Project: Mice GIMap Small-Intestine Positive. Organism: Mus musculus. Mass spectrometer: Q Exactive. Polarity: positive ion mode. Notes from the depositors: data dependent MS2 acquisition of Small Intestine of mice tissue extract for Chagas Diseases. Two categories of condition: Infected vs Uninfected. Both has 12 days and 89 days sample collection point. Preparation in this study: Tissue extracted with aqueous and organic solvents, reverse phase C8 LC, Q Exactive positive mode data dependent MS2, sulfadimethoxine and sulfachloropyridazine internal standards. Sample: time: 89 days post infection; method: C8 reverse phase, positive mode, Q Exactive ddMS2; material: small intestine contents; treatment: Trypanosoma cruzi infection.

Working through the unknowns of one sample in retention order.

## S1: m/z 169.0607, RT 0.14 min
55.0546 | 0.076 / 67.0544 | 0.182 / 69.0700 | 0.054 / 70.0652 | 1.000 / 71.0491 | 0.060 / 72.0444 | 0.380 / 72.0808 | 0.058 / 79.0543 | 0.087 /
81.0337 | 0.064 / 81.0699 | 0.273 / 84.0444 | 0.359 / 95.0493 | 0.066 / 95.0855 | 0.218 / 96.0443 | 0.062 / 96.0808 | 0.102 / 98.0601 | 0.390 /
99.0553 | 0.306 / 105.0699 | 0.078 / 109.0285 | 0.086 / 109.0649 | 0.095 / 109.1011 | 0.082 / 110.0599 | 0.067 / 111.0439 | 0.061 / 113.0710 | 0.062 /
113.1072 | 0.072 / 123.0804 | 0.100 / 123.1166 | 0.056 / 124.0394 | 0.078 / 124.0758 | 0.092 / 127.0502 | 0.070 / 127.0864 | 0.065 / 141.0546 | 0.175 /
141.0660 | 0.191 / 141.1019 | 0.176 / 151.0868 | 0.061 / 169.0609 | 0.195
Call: Ion formula probably C7H9N2O3+.

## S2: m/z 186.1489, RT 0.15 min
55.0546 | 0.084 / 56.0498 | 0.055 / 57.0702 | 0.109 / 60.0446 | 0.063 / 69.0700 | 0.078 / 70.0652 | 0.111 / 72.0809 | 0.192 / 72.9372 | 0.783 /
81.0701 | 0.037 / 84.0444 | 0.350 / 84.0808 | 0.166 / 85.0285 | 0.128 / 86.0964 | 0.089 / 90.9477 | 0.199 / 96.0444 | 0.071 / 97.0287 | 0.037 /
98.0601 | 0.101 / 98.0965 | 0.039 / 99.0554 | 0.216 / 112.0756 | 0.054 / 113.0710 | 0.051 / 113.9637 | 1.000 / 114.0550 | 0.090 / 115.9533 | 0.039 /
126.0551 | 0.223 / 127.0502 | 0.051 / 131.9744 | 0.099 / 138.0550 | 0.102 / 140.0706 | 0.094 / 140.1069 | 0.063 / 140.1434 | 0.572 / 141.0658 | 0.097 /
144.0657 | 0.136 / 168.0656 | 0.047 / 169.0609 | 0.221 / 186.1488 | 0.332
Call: Ion formula probably C10H20NO2+. Some main peaks are unassigned, so the spectrum may be mixed.

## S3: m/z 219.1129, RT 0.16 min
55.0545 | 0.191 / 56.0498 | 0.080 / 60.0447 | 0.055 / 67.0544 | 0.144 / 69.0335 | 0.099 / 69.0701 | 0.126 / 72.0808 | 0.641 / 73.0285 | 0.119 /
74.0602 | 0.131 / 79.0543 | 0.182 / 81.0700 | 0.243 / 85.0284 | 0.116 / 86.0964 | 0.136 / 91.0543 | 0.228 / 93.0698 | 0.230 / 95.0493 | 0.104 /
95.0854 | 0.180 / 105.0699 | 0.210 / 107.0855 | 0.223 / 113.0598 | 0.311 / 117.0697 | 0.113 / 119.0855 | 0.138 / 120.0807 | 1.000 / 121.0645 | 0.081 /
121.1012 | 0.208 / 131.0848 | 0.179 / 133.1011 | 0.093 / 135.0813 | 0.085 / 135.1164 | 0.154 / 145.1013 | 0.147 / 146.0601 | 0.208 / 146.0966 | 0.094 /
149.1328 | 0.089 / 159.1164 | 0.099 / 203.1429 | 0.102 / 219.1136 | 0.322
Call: Ion formula probably C12H15N2O2+.
Structure candidates, most likely first: Cyclo(L-Phe-Ala), CC1NC(=O)C(Cc2ccccc2)NC1=O as [M+H]+: 18%; Ala-phe, CC(N)C(=O)NC(Cc1ccccc1)C(=O)O as [M+H-H2O]+: 3%; none of these: 79%

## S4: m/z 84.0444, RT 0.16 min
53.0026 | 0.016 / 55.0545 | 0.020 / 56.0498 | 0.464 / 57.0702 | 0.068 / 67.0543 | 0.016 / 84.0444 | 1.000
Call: Likely formula C4H5NO ([M+H]+, ion C4H6NO+).

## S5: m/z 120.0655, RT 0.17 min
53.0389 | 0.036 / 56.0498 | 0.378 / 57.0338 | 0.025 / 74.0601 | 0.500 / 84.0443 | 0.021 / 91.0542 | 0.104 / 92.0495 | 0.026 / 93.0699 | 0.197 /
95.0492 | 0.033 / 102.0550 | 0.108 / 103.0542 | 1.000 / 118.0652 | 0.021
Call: Likely formula C4H9NO3 ([M+H]+, ion C4H10NO3+).

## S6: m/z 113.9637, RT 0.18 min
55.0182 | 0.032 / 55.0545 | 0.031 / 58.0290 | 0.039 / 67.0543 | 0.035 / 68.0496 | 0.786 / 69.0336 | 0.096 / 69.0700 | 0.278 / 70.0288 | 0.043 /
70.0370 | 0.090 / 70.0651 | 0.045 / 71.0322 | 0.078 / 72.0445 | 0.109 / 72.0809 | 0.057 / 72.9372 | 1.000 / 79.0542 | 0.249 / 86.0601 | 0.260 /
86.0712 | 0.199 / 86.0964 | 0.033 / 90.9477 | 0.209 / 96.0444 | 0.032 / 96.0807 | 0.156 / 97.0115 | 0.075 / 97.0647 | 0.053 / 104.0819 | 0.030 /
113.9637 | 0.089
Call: Likely iron adduct ion: FeC2H4NO+.

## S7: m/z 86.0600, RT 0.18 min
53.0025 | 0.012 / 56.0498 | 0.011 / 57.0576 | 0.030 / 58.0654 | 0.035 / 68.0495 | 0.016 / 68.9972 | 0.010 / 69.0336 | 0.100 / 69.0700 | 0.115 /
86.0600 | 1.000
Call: Likely formula C4H7NO ([M+H]+, ion C4H8NO+).
Structure candidates, most likely first: 2-Pyrrolidinone, OC1=NCCC1 as [M+H]+: 6%; gamma-Aminobutyric acid, NCCCC(=O)O as [M+H-H2O]+: 4%; none of these: 90%

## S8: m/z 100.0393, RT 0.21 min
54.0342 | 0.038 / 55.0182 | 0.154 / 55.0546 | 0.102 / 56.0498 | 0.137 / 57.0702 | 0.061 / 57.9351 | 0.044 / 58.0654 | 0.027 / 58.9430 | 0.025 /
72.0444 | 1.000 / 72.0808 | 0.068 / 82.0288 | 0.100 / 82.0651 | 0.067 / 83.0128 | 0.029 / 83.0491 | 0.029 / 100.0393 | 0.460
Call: Tentatively Succinimide, O=C1CCC(=O)N1 (C4H5NO2, [M+H]+).
Structure candidates for C4H5NO2 [M+H]+, most likely first: Succinimide, O=C1CCC(=O)N1: 56%; 5-iminooxolan-2-one, N=C1CCC(=O)O1: 12%; none of these: 32%

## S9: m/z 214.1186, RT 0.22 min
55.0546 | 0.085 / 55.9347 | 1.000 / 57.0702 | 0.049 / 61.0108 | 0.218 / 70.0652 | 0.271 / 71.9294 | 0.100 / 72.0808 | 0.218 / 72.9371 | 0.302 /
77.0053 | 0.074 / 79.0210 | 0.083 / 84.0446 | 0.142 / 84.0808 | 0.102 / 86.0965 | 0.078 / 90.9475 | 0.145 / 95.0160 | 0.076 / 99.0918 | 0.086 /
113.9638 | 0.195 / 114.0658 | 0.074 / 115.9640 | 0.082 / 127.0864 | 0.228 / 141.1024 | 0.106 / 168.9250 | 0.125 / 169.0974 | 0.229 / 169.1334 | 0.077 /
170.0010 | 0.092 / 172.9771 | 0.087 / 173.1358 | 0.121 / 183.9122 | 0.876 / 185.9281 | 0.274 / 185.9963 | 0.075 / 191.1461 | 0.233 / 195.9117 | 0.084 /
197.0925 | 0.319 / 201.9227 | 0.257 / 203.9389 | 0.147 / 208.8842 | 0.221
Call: Ion formula C9H16N3O3+; adduct and structure open. This scan alone may not settle the call. Some main peaks are unassigned, so the spectrum may be mixed.

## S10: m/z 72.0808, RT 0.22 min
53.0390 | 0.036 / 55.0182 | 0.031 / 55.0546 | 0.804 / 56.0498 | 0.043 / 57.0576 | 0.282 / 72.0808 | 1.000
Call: Ion formula C4H10N+; adduct and structure open. May be an in-source fragment.

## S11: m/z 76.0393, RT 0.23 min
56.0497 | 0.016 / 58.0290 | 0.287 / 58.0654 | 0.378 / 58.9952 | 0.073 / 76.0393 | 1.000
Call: Likely formula C2H5NO2 ([M+H]+, ion C2H6NO2+).

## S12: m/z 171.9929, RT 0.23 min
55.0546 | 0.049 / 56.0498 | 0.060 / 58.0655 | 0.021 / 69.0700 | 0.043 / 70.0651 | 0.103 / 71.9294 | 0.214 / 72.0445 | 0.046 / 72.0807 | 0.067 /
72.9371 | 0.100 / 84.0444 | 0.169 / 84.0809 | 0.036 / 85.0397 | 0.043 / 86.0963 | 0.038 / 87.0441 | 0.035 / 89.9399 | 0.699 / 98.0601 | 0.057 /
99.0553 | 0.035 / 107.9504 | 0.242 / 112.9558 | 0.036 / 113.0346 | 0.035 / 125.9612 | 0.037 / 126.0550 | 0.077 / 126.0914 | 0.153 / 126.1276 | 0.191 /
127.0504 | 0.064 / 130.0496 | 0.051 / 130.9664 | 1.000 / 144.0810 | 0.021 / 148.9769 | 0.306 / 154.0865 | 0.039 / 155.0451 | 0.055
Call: Likely iron adduct ion: FeC4H8N2O2+.

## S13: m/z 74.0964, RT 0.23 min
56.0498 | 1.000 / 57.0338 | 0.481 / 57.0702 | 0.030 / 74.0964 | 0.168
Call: Ion formula probably C4H12N+. Some main peaks are unassigned, so the spectrum may be mixed.

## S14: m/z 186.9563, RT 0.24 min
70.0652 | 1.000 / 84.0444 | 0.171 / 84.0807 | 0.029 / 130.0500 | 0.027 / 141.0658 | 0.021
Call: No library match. No formula scored well.

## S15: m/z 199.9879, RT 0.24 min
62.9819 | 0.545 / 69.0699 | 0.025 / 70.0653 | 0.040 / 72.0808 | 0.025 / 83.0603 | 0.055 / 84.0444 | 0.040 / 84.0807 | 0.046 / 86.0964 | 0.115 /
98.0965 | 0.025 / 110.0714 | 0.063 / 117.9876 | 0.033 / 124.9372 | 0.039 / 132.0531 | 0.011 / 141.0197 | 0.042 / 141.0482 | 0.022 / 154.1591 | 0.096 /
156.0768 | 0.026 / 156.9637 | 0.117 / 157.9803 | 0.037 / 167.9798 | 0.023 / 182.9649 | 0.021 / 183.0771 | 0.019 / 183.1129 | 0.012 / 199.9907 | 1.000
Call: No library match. No formula scored well.
